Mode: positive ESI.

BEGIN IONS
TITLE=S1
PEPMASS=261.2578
79.0528 344 C6H7+
81.0675 159
93.0698 278 C7H9+
95.0840 106
105.0703 50 C8H9+
107.0881 216
109.1071 83
121.0717 76
121.1010 469 C9H13+
131.0007 101
133.0950 54
135.1160 402 C10H15+
136.1232 58
149.1332 76 C11H17+
151.1544 65
163.1539 60
165.1663 135
179.1719 54
193.1945 63 C14H25+ (loss of C5H8)
207.1338 213
245.2332 50
261.2565 999 precursor
END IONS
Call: Best ion formula, uncertain: C19H33+. This scan alone may not settle the call. RT = 7.2 min

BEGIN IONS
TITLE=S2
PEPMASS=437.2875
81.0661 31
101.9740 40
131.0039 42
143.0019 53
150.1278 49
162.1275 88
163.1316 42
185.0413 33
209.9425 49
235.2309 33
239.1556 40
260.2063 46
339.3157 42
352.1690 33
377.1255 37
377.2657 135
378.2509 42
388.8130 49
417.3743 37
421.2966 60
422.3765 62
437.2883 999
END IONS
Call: Mass differences fit C2H4O2 to 377.2657. Fragments with one fitting formula: 162.1275 C11H16N+, 150.1278 C10H16N+. No confident formula. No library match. RT = 7.8 min

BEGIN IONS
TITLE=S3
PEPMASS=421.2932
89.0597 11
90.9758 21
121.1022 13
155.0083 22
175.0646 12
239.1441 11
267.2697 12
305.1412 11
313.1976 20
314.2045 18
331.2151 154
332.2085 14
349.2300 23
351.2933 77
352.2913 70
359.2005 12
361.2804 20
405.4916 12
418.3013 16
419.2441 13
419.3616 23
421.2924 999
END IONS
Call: Fragments with one fitting formula: 121.1022 C9H13+, 89.0597 C4H9O2+. No confident formula. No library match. RT = 7.5 min

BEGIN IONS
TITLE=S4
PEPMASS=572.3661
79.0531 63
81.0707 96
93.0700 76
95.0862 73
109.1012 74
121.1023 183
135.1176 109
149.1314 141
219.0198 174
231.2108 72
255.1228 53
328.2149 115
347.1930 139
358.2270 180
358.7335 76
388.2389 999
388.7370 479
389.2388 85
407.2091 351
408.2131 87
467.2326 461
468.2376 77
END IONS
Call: Fragments with one fitting formula: 135.1176 C10H15+, 109.1012 C8H13+, 95.0862 C7H11+, 93.0700 C7H9+, 81.0707 C6H9+. No confident formula. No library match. RT = 6.6 min

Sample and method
Species: Homo sapiens
Acquired on: impact
Study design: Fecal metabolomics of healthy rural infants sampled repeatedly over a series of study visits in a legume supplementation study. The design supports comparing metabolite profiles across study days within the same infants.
Time: day 6
Clinical group: healthy
Material: feces
Extract: ethanol-water (9:1)
Method: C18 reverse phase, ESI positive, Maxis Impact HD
Title: Malawi Legume Study
